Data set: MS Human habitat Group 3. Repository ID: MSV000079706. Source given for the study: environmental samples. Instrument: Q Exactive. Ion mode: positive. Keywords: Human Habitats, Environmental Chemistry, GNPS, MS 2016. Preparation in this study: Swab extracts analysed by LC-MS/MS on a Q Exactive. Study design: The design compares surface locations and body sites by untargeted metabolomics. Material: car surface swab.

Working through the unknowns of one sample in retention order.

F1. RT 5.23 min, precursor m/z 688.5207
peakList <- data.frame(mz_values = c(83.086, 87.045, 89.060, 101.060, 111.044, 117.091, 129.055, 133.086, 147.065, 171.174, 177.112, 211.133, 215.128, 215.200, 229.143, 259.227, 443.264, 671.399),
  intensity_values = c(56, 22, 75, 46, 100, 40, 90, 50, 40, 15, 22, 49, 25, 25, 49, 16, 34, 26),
  annotation = c("C6H11+", "C4H7O2+", "C4H9O2+", "C5H9O2+", "C6H7O2+", "C6H13O2+", "C6H9O3+", NA, "C6H11O4+", "C11H23O+", NA, "C12H19O3+", "C11H19O4+", "C13H27O2+", "C12H21O4+", "C15H31O3+", NA, NA))
Call: Tentative composition C34H74NO12+.
Chance of each structure for C34H70O12 [M+NH4]+: CCCCCCCCCCCCOCCOCCOCCOCCOCCOCCOCCOCCOCCOCCOCCO: 0.13; CCCCCCCCCOCCOCCOCCOCCOCCOCCOCCOCCOCCOCCOCCOCCC: 0.06; CCCCCCOCCOCCOCCOCCOCCOCCOCCOCCOCCOCCOCCOCCCCCC: 0.03; something else: 0.78

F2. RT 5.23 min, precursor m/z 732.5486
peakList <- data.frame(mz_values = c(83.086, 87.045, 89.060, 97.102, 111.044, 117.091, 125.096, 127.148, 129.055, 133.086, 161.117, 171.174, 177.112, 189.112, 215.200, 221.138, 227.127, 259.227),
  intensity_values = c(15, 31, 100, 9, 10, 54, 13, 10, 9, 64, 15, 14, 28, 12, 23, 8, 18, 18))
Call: By mass alone: 127.148 C9H19+, 97.102 C7H13+, 89.060 C4H9O2+, 87.045 C4H7O2+, 83.086 C6H11+. Possible markers: 89.060 (polyethylene glycol unit). Formula: undetermined. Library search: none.

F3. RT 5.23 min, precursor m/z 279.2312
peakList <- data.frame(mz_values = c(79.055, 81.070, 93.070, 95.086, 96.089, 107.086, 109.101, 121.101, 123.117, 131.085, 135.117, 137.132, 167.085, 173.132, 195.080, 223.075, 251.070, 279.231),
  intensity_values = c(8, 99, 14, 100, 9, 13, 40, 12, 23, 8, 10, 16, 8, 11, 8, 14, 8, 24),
  annotation = c("C6H7+", "C6H9+", "C7H9+", "C7H11+", NA, "C8H11+", "C8H13+", "C9H13+", "C9H15+", "C10H11+", "C10H15+", "C10H17+", NA, NA, NA, NA, NA, "C18H31O2+ precursor"))
Call: Likely the lipid FA 18:3 (C18H30O2, [M+H]+).

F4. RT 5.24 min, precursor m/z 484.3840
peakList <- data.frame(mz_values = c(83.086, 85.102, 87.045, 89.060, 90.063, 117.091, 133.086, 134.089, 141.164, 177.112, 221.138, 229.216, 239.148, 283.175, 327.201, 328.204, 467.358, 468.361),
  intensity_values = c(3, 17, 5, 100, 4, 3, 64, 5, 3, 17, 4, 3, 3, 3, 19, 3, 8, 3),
  annotation = c(NA, "C6H13+", "C4H7O2+", "C4H9O2+", NA, NA, NA, NA, NA, NA, NA, NA, NA, NA, "C14H31O8+", NA, "C24H51O8+ (NH3 lost)", NA))
Call: [M+NH4]+ of C24H50O8; a weak lead is CCCCCCCCCCOCCOCCOCCOCCOCCOCCOCCO or something close to it.
Chance of each structure for C24H50O8 [M+NH4]+: CCCCCCCCCCOCCOCCOCCOCCOCCOCCOCCO: 0.65; something else: 0.35

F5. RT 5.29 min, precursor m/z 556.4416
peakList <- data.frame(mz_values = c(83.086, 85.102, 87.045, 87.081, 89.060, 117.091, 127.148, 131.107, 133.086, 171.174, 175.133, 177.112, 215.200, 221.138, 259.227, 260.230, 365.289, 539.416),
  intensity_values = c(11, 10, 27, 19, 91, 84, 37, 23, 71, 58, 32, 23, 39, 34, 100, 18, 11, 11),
  annotation = c("C6H11+", "C6H13+", "C4H7O2+", "C5H11O+", "C4H9O2+", "C6H13O2+", "C9H19+", "C7H15O2+", NA, "C11H23O+", "C9H19O3+", NA, "C13H27O2+", "C10H21O5+", "C15H31O3+", NA, "C19H41O6+", "C28H59O9+ (NH3 lost)"))
Call: [M+NH4]+ of C28H58O9; a weak lead is Octaethylene glycol monododecyl ether, CCCCCCCCCCCCOCCOCCOCCOCCOCCOCCOCCOCCO or something close to it. Likely class: Organooxygen compounds.

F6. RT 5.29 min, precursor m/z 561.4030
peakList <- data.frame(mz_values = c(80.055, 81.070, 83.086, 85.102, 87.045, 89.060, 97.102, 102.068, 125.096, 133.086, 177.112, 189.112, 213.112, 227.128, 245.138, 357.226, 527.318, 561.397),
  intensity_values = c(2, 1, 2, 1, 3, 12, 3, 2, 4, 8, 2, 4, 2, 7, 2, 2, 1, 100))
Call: By mass alone: 97.102 C7H13+, 89.060 C4H9O2+, 87.045 C4H7O2+, 85.102 C6H13+, 83.086 C6H11+, 81.070 C6H9+. Possible markers: 89.060 (polyethylene glycol unit). Formula: undetermined. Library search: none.

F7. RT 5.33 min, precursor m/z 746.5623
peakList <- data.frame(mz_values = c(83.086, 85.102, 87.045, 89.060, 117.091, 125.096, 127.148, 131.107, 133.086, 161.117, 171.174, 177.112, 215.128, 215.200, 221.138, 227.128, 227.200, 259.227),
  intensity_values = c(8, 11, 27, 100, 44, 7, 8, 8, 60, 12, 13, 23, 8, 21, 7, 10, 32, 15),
  annotation = c("C6H11+", "C6H13+", "C4H7O2+", "C4H9O2+", "C6H13O2+", "C8H13O+", "C9H19+", "C7H15O2+", NA, "C8H17O3+", "C11H23O+", NA, "C11H19O4+", "C13H27O2+", "C10H21O5+", "C12H19O4+", "C14H27O2+", "C15H31O3+"))
Call: Ion C37H80NO13+, likely [M+NH4]+ of C37H76O13; structure open.
Chance of each structure for C37H76O13 [M+NH4]+: CCCCCCCCCCCCCOCCOCCOCCOCCOCCOCCOCCOCCOCCOCCOCCOCCO: 0.37; CC(C)CCCCCCCCCCOCCOCCOCCOCCOCCOCCOCCOCCOCCOCCOCCOCCO: 0.04; something else: 0.59

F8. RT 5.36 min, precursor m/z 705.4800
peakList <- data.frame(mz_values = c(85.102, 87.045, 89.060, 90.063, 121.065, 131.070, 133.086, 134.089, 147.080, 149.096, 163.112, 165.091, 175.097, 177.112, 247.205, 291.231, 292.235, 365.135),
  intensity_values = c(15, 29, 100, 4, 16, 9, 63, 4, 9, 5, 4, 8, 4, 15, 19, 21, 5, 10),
  annotation = c("C6H13+", "C4H7O2+", "C4H9O2+", NA, "C8H9O+", "C6H11O3+", NA, NA, "C10H11O+", "C10H13O+", "C11H15O+", "C10H13O2+", "C8H15O4+", NA, "C17H27O+", "C19H31O2+", NA, NA))
Call: [M+H]+ of C37H68O12; a weak lead is CCCCCCCCCc1ccc(OCCOCCOCCOCCOCCOCCOCCOCCOCCOCCOCCO)cc1 or something close to it. Likely class: Phenol ethers.
Chance of each structure for C37H68O12 [M+H]+: CCCCCCCCCc1ccc(OCCOCCOCCOCCOCCOCCOCCOCCOCCOCCOCCO)cc1: 0.38; CCCCCCC(C)(C)c1ccc(OCCOCCOCCOCCOCCOCCOCCOCCOCCOCCOCCO)cc1: 0.04; CCC(C)CCC(CC)c1ccc(OCCOCCOCCOCCOCCOCCOCCOCCOCCOCCOCCO)cc1: 0.03; something else: 0.55

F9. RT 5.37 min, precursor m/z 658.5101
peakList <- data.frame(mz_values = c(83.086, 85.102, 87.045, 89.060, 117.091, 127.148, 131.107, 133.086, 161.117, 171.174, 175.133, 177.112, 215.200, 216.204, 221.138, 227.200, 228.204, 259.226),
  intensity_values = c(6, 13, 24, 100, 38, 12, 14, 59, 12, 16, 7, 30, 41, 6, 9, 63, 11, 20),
  annotation = c("C6H11+", "C6H13+", "C4H7O2+", "C4H9O2+", "C6H13O2+", "C9H19+", "C7H15O2+", NA, "C8H17O3+", "C11H23O+", "C9H19O3+", NA, "C13H27O2+", NA, "C10H21O5+", "C14H27O2+", NA, "C15H31O3+"))
Call: [M+NH4]+ of C33H68O11; a weak lead is C13-Alcohol-10-ethoxylate, CCCCCCCCCCCCCOCCOCCOCCOCCOCCOCCOCCOCCOCCOCCO or something close to it. Likely class: Organooxygen compounds.
Chance of each structure for C33H68O11 [M+NH4]+: C13-Alcohol-10-ethoxylate, CCCCCCCCCCCCCOCCOCCOCCOCCOCCOCCOCCOCCOCCOCCO: 0.43; CC(C)CCCCCCCCCCOCCOCCOCCOCCOCCOCCOCCOCCOCCOCCO: 0.05; something else: 0.52

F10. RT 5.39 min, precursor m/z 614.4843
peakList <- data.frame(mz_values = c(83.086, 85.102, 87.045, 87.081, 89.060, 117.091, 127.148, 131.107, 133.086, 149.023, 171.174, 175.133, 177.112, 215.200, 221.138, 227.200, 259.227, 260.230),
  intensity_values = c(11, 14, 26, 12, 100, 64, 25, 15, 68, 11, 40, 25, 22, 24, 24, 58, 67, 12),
  annotation = c("C6H11+", "C6H13+", "C4H7O2+", "C5H11O+", "C4H9O2+", "C6H13O2+", "C9H19+", "C7H15O2+", NA, "C8H5O3+", "C11H23O+", "C9H19O3+", NA, "C13H27O2+", "C10H21O5+", "C14H27O2+", "C15H31O3+", NA))
Call: [M+NH4]+ of C31H64O10; a weak lead is CCCCCCCCCCCCCOCCOCCOCCOCCOCCOCCOCCOCCOCCO or something close to it. Likely class: Organooxygen compounds.

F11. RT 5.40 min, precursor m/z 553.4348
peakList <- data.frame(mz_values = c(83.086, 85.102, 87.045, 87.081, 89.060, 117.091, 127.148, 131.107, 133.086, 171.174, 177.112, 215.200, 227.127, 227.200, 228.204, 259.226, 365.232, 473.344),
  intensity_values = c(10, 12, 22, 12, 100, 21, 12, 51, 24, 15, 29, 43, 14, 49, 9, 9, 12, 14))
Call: By mass alone: 127.148 C9H19+, 89.060 C4H9O2+, 87.081 C5H11O+, 87.045 C4H7O2+, 85.102 C6H13+, 83.086 C6H11+. Possible markers: 89.060 (polyethylene glycol unit). Formula: undetermined. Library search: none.

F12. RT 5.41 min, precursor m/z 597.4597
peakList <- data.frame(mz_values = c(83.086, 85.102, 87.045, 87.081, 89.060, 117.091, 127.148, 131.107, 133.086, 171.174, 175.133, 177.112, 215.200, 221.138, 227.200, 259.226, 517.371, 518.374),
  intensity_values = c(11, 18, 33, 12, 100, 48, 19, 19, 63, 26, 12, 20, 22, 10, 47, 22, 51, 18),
  annotation = c("C6H11+", "C6H13+", "C4H7O2+", "C5H11O+", "C4H9O2+", "C6H13O2+", "C9H19+", "C7H15O2+", NA, "C11H23O+", "C9H19O3+", NA, "C13H27O2+", "C10H21O5+", "C14H27O2+", "C15H31O3+", NA, NA))
Call: Tentative composition C31H65O10+. This ion alone may not settle the call.

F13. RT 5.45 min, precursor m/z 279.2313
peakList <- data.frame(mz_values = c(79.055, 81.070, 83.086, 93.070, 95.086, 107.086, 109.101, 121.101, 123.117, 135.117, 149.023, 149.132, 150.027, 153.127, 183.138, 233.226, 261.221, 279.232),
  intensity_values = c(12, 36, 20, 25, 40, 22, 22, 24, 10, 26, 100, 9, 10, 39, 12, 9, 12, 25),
  annotation = c("C6H7+", "C6H9+", "C6H11+", "C7H9+", "C7H11+", "C8H11+", "C8H13+", "C9H13+", "C9H15+", "C10H15+", NA, "C11H17+", NA, "C10H17O+", "C11H19O2+ (C7H12 lost)", "C17H29+ (CH2O2 lost)", "C18H29O+ (H2O lost)", "C18H31O2+ precursor"))
Call: Composition C18H31O2+; not identified further. Likely class: Fatty Acyls.

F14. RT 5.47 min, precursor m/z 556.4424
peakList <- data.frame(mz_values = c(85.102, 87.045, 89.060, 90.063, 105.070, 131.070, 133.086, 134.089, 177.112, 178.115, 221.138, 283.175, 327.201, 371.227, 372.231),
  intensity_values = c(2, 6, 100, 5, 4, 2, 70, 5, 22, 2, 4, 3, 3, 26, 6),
  annotation = c(NA, "C4H7O2+", "C4H9O2+", NA, NA, NA, NA, NA, NA, NA, NA, NA, NA, "C16H35O9+", NA))
Call: [M+NH4]+ of C28H58O9; probably Octaethylene glycol monododecyl ether, CCCCCCCCCCCCOCCOCCOCCOCCOCCOCCOCCOCCO or a near isomer. Likely class: Organooxygen compounds.
Chance of each structure for C28H58O9 [M+NH4]+: Octaethylene glycol monododecyl ether, CCCCCCCCCCCCOCCOCCOCCOCCOCCOCCOCCOCCO: 0.74; something else: 0.26

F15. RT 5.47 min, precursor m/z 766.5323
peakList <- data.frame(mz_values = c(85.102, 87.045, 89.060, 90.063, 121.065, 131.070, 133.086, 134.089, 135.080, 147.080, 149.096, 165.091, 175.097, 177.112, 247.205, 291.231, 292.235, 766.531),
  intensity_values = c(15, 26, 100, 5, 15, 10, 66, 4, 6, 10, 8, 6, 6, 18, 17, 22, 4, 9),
  annotation = c("C6H13+", "C4H7O2+", "C4H9O2+", NA, "C8H9O+", "C6H11O3+", NA, NA, "C9H11O+", "C10H11O+", "C10H13O+", "C10H13O2+", "C8H15O4+", NA, "C17H27O+", "C19H31O2+", NA, "C39H76NO13+ precursor"))
Call: [M+NH4]+ of C39H72O13; a weak lead is CCCCCCCCCc1ccc(OCCOCCOCCOCCOCCOCCOCCOCCOCCOCCOCCOCCO)cc1 or something close to it.
Chance of each structure for C39H72O13 [M+NH4]+: CCCCCCCCCc1ccc(OCCOCCOCCOCCOCCOCCOCCOCCOCCOCCOCCOCCO)cc1: 0.33; CCCCCCC(C)(C)c1ccc(OCCOCCOCCOCCOCCOCCOCCOCCOCCOCCOCCOCCO)cc1: 0.04; something else: 0.63

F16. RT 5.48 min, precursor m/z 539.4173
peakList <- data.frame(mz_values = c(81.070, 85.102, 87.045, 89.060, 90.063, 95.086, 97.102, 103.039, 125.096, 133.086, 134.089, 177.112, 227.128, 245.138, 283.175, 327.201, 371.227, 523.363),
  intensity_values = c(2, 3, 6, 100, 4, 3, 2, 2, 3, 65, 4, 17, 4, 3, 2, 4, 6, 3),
  annotation = c(NA, NA, "C4H7O2+", "C4H9O2+", NA, NA, NA, NA, NA, NA, NA, NA, "C12H19O4+", NA, NA, "C14H31O8+", "C16H35O9+", NA))
Call: [M+H]+ of C28H58O9; probably Octaethylene glycol monododecyl ether, CCCCCCCCCCCCOCCOCCOCCOCCOCCOCCOCCOCCO or a near isomer. Likely class: Organooxygen compounds.
Chance of each structure for C28H58O9 [M+H]+: Octaethylene glycol monododecyl ether, CCCCCCCCCCCCOCCOCCOCCOCCOCCOCCOCCOCCO: 0.77; something else: 0.23

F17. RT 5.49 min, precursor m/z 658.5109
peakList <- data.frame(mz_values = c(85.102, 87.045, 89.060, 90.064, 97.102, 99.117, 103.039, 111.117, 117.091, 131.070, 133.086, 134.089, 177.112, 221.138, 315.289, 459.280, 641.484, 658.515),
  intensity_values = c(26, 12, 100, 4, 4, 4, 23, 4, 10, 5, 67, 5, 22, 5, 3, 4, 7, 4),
  annotation = c("C6H13+", "C4H7O2+", "C4H9O2+", NA, NA, NA, "C4H7O3+", NA, "C6H13O2+", "C6H11O3+", NA, NA, NA, "C10H21O5+", NA, NA, "C33H69O11+ (NH3 lost)", "C33H72NO11+ precursor"))
Call: [M+NH4]+ of C33H68O11; a weak lead is C13-Alcohol-10-ethoxylate, CCCCCCCCCCCCCOCCOCCOCCOCCOCCOCCOCCOCCOCCOCCO or something close to it. Likely class: Organooxygen compounds.
Chance of each structure for C33H68O11 [M+NH4]+: C13-Alcohol-10-ethoxylate, CCCCCCCCCCCCCOCCOCCOCCOCCOCCOCCOCCOCCOCCOCCO: 0.41; CC(C)CCCCCCCCCCOCCOCCOCCOCCOCCOCCOCCOCCOCCOCCO: 0.05; something else: 0.54

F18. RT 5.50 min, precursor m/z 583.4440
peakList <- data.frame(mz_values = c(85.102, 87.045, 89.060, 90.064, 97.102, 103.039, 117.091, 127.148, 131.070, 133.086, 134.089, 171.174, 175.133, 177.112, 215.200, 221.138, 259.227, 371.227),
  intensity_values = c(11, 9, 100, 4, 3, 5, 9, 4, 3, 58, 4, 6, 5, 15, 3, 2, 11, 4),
  annotation = c("C6H13+", "C4H7O2+", "C4H9O2+", NA, NA, "C4H7O3+", "C6H13O2+", NA, NA, NA, NA, "C11H23O+", "C9H19O3+", NA, NA, NA, "C15H31O3+", NA))
Call: [M+H]+ of C30H62O10; probably Polidocanol, CCCCCCCCCCCCOCCOCCOCCOCCOCCOCCOCCOCCOCCO or a near isomer.
Chance of each structure for C30H62O10 [M+H]+: Polidocanol, CCCCCCCCCCCCOCCOCCOCCOCCOCCOCCOCCOCCOCCO: 0.90; something else: 0.10

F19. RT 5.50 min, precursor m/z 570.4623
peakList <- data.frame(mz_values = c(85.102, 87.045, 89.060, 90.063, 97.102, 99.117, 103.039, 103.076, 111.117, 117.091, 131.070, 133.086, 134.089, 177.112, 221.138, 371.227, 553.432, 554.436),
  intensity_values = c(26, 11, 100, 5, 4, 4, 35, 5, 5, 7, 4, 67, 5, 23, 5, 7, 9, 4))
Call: By mass alone: 103.039 C4H7O3+, 89.060 C4H9O2+, 87.045 C4H7O2+, 85.102 C6H13+. Possible markers: 89.060 (polyethylene glycol unit). Formula: undetermined. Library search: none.

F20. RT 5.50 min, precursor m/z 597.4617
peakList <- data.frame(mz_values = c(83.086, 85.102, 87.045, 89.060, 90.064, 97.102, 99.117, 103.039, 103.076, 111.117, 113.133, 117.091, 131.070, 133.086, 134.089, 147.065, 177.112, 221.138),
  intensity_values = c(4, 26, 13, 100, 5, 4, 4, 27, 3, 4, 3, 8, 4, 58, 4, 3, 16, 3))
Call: By mass alone: 103.039 C4H7O3+, 89.060 C4H9O2+, 87.045 C4H7O2+, 85.102 C6H13+. Possible markers: 89.060 (polyethylene glycol unit). Formula: undetermined. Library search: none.

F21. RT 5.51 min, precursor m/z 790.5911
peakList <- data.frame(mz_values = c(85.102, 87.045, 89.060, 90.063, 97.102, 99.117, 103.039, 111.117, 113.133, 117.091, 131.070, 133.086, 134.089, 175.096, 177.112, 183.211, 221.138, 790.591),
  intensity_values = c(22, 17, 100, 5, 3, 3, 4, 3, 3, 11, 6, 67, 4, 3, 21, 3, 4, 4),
  annotation = c("C6H13+", "C4H7O2+", "C4H9O2+", NA, NA, NA, "C4H7O3+", NA, NA, "C6H13O2+", "C6H11O3+", NA, NA, NA, NA, NA, "C10H21O5+", "C39H84NO14+ precursor"))
Call: Ion C39H84NO14+, likely [M+NH4]+ of C39H80O14; structure open.
Chance of each structure for C39H80O14 [M+NH4]+: CCCCCCCCCCCCCOCCOCCOCCOCCOCCOCCOCCOCCOCCOCCOCCOCCOCCO: 0.45; CC(C)CCCCCCCCCCOCCOCCOCCOCCOCCOCCOCCOCCOCCOCCOCCOCCOCCO: 0.05; something else: 0.50

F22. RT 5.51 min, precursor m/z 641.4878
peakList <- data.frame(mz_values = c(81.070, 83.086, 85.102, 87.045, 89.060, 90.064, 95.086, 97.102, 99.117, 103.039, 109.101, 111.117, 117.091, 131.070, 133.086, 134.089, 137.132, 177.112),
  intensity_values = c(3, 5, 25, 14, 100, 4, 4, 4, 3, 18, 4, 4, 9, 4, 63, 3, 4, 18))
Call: By mass alone: 117.091 C6H13O2+, 103.039 C4H7O3+, 89.060 C4H9O2+, 87.045 C4H7O2+, 85.102 C6H13+. Possible markers: 89.060 (polyethylene glycol unit). Formula: undetermined. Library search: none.

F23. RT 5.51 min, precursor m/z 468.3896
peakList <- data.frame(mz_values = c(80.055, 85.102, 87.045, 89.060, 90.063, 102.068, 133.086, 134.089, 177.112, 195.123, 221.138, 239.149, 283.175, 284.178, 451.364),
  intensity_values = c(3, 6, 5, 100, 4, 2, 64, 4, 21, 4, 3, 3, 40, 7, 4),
  annotation = c(NA, "C6H13+", "C4H7O2+", NA, NA, NA, NA, NA, NA, NA, NA, NA, "C12H27O7+", NA, NA))
Call: Ion C24H54NO7+, likely [M+NH4]+ of C24H50O7; structure open. Likely class: Organooxygen compounds.
Chance of each structure for C24H50O7 [M+NH4]+: Hexaethylene glycol monododecyl ether, CCCCCCCCCCCCOCCOCCOCCOCCOCCOCCO: 0.38; CCCCCCCCCCC(C)OCCOCCOCCOCCOCCOCCO (in silico): 0.05; something else: 0.57

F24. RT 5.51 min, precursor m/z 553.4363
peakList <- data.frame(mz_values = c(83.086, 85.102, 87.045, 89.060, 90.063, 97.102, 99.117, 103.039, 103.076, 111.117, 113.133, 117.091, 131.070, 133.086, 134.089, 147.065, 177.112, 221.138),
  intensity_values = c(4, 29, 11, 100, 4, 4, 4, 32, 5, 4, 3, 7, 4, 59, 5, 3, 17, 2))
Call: By mass alone: 103.039 C4H7O3+, 89.060 C4H9O2+, 87.045 C4H7O2+, 85.102 C6H13+. Possible markers: 89.060 (polyethylene glycol unit). Formula: undetermined. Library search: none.

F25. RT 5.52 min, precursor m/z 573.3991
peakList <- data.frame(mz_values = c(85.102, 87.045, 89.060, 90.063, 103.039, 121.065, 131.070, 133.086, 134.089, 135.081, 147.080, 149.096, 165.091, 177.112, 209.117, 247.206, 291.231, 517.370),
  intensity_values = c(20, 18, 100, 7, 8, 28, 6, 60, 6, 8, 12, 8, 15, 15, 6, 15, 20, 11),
  annotation = c("C6H13+", "C4H7O2+", NA, NA, "C4H7O3+", "C8H9O+", "C6H11O3+", NA, NA, "C9H11O+", "C10H11O+", "C10H13O+", "C10H13O2+", NA, "C12H17O3+", "C17H27O+", "C19H31O2+", NA))
Call: [M+H]+ of C31H56O9; a weak lead is CCCCCCCCCc1ccc(OCCOCCOCCOCCOCCOCCOCCOCCO)cc1 or something close to it. Likely class: Phenol ethers.
Chance of each structure for C31H56O9 [M+H]+: CCCCCCCCCc1ccc(OCCOCCOCCOCCOCCOCCOCCOCCO)cc1: 0.25; CCCCCCC(C)(C)c1ccc(OCCOCCOCCOCCOCCOCCOCCOCCO)cc1: 0.06; CCC(C)CCC(CC)c1ccc(OCCOCCOCCOCCOCCOCCOCCOCCO)cc1: 0.03; something else: 0.66
